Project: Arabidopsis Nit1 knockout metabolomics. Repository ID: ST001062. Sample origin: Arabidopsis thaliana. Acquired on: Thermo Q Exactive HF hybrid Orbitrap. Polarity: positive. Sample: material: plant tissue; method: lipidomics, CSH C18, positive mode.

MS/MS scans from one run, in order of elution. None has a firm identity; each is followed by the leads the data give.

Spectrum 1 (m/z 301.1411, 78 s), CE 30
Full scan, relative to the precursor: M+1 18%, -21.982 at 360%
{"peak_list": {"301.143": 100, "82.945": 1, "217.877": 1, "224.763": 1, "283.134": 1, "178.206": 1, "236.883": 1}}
Composition C16H22NaO4+; not identified further. Another ion of the same compound would help confirm this.

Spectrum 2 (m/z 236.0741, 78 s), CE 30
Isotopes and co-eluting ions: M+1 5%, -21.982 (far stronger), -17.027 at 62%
{"peak_list": {"104.071": 100, "219.048": [45, "C12H11O2S+"], "171.120": 19, "133.105": 11, "141.001": [10, "C6H5O2S+"], "135.084": 5, "219.216": 4}}
Ion formula probably C12H14NO2S+. Another ion of the same compound would help confirm this. Estimated probability 0.87.

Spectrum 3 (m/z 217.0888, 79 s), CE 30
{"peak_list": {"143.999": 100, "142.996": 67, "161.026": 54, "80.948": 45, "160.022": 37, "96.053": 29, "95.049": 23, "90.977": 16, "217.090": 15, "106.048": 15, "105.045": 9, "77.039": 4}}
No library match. No confident formula. Mass differences fit C4H8 to 161.026. Fragments with one fitting formula: 95.049 C6H7O+.

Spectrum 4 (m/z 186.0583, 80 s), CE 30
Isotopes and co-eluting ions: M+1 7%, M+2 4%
{"peak_list": {"186.058": [100, "C8H12NO2S+ precursor"], "106.065": [6, "C7H8N+"], "168.048": [2, "C8H10NOS+"], "93.058": [1, "C6H7N+•"], "84.960": 1}}
Ion formula probably C8H12NO2S+. This spectrum alone may not be enough to confirm it. Estimated probability 0.69.

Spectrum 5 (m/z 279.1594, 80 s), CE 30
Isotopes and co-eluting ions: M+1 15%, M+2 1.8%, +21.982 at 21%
{"peak_list": {"149.024": [100, "C8H5O3+"], "80.948": 5}}
[M+H]+ of C16H22O4; a weak lead is Dibutyl phthalate, CCCCOC(=O)c1ccccc1C(=O)OCCCC or something close to it. Likely class: Benzene and substituted derivatives. Estimated probability 0.52.
Ranked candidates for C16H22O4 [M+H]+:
  41% Dibutyl phthalate, CCCCOC(=O)c1ccccc1C(=O)OCCCC
  4% Diisobutyl phthalate, CC(C)COC(=O)c1ccccc1C(=O)OCC(C)C
  4% Octyl hydrogen phthalate, CCCCCCCCOC(=O)c1ccccc1C(=O)O
  51% not listed

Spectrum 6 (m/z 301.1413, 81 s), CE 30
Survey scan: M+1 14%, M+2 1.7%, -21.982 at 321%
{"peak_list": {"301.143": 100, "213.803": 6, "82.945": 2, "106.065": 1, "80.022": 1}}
Composition C16H22NaO4+; not identified further. Another ion of the same compound would help confirm this.

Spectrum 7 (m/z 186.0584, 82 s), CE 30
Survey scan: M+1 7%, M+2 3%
{"peak_list": {"186.058": [100, "C8H12NO2S+ precursor"], "106.065": [6, "C7H8N+"], "168.048": [2, "C8H10NOS+"], "93.057": [1, "C6H7N+•"]}}
Ion formula probably C8H12NO2S+. This spectrum alone may not be enough to confirm it. Estimated probability 0.72.

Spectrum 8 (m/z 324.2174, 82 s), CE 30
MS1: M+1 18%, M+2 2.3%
{"peak_list": {"149.024": [100, "C8H5O3+"], "304.207": 12, "205.087": 6}}
Ion C18H30NO4+, likely [M+NH4]+ of C18H26O4; structure open. Likely class: Benzene and substituted derivatives. Estimated probability 0.83.
Ranked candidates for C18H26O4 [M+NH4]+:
  12% 1-O-butyl 2-O-hexyl benzene-1,2-dicarboxylate, CCCCCCOC(=O)c1ccccc1C(=O)OCCCC
  88% not listed

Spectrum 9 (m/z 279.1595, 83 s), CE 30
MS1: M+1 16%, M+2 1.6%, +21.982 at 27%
{"peak_list": {"149.024": [100, "C8H5O3+"], "80.948": 5}}
[M+H]+ of C16H22O4; a weak lead is Dibutyl phthalate, CCCCOC(=O)c1ccccc1C(=O)OCCCC or something close to it. Likely class: Benzene and substituted derivatives. Estimated probability 0.55.
Ranked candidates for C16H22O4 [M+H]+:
  41% Dibutyl phthalate, CCCCOC(=O)c1ccccc1C(=O)OCCCC
  4% Diisobutyl phthalate, CC(C)COC(=O)c1ccccc1C(=O)OCC(C)C
  4% Octyl hydrogen phthalate, CCCCCCCCOC(=O)c1ccccc1C(=O)O
  51% not listed

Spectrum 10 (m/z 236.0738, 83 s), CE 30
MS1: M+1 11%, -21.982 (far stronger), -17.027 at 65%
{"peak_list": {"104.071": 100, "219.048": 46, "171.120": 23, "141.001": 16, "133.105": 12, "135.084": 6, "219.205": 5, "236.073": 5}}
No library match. Candidate ion formulas, none certain: C6H15NNaO7+, score 0.17. Mass differences fit NH3 to 219.048. Fragments with one fitting formula: 104.071 C4H10NO2+.

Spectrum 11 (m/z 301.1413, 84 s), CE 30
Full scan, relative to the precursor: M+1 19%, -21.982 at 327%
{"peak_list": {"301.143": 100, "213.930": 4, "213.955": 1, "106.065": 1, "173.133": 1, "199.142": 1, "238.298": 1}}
Composition C16H22NaO4+; not identified further. Another ion of the same compound would help confirm this.

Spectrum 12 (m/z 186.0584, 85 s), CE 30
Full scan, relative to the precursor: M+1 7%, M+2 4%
{"peak_list": {"186.058": [100, "C8H12NO2S+ precursor"], "106.065": [6, "C7H8N+"], "168.048": [2, "C8H10NOS+"], "93.058": [1, "C6H7N+•"]}}
Ion formula probably C8H12NO2S+. This spectrum alone may not be enough to confirm it. Estimated probability 0.73.

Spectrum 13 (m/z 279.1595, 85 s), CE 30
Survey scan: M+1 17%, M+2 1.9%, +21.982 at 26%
{"peak_list": {"149.024": [100, "C8H5O3+"], "80.948": 5}}
[M+H]+ of C16H22O4; a weak lead is Dibutyl phthalate, CCCCOC(=O)c1ccccc1C(=O)OCCCC or something close to it. Likely class: Benzene and substituted derivatives. Estimated probability 0.61.
Ranked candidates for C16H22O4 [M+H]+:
  41% Dibutyl phthalate, CCCCOC(=O)c1ccccc1C(=O)OCCCC
  4% Diisobutyl phthalate, CC(C)COC(=O)c1ccccc1C(=O)OCC(C)C
  4% Octyl hydrogen phthalate, CCCCCCCCOC(=O)c1ccccc1C(=O)O
  51% not listed

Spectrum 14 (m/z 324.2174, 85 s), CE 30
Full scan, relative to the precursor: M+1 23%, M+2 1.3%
{"peak_list": {"149.024": [100, "C8H5O3+"], "205.087": 15}}
Ion C18H30NO4+, likely [M+NH4]+ of C18H26O4; structure open. Likely class: Benzene and substituted derivatives. Estimated probability 0.98.
Ranked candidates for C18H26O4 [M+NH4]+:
  12% 1-O-butyl 2-O-hexyl benzene-1,2-dicarboxylate, CCCCCCOC(=O)c1ccccc1C(=O)OCCCC
  88% not listed

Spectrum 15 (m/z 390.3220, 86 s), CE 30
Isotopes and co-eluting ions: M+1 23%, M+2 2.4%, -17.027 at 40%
{"peak_list": {"355.285": [100, "C21H39O4+"], "299.257": 20, "155.143": [19, "C10H19O+"], "95.086": [16, "C7H11+"], "81.070": [12, "C6H9+"], "97.101": [7, "C7H13+"], "263.237": [6, "C18H31O+"], "245.226": [6, "C18H29+"], "123.116": [5, "C9H15+"], "71.086": [5, "C5H11+"], "111.116": [4, "C8H15+"]}}
Probably MG 18:1;O, C21H40O5, as [M+NH4]+. Estimated probability 0.71.
